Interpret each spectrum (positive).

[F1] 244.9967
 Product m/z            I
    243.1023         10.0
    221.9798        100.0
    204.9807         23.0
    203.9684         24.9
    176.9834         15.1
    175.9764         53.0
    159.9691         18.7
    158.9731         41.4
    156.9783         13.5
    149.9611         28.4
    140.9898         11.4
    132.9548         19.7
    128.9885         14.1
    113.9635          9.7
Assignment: Likely inorganic or metal-containing ion. (p = 0.65). Elutes at 828 s.

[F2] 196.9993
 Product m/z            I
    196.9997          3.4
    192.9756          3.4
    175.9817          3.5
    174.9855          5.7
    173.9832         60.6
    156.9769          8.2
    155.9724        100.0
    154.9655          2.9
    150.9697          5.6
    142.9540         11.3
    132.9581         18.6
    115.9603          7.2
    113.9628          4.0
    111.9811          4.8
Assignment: Likely inorganic or metal-containing ion. (p = 0.80). Elutes at 809 s.

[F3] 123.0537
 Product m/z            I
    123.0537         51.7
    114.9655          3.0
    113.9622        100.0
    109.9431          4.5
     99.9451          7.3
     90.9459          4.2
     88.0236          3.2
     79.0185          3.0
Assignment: Likely inorganic or metal-containing ion. (p = 0.80). Elutes at 808 s.

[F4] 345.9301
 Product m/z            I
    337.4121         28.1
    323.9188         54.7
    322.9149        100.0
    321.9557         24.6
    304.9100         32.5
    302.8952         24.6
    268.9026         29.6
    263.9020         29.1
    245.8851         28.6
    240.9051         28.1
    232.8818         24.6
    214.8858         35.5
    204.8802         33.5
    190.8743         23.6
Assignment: Likely inorganic or metal-containing ion. (p = 0.65). Elutes at 837 s.

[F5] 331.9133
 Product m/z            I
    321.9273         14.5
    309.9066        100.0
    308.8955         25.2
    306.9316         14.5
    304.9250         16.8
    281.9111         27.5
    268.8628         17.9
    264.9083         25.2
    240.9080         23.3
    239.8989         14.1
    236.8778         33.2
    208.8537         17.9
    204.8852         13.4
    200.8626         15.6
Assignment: Likely inorganic or metal-containing ion. (p = 0.65). Elutes at 827 s.

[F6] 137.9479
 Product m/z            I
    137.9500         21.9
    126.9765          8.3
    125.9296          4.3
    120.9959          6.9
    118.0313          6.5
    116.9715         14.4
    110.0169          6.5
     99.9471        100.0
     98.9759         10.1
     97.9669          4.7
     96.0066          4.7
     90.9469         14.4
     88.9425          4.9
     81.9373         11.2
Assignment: Likely inorganic or metal-containing ion. (p = 0.65). Elutes at 834 s.

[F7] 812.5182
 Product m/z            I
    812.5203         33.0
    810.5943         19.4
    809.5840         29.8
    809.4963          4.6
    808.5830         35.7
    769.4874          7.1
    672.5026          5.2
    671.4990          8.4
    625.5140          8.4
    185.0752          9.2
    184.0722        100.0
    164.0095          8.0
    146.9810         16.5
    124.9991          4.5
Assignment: Ion formula C47H75NO8P+; adduct and structure open. Elutes at 790 s.

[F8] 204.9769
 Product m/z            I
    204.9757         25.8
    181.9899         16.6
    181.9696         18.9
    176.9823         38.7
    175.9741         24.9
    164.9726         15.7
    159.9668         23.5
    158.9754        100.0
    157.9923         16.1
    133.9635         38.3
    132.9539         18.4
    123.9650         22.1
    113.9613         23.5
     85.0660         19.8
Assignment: Likely inorganic or metal-containing ion. (p = 0.65). Elutes at 833 s.

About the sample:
Sample origin: Mus musculus
Instrument: maXis
Run details: health: autism spectrum disorder model
Project: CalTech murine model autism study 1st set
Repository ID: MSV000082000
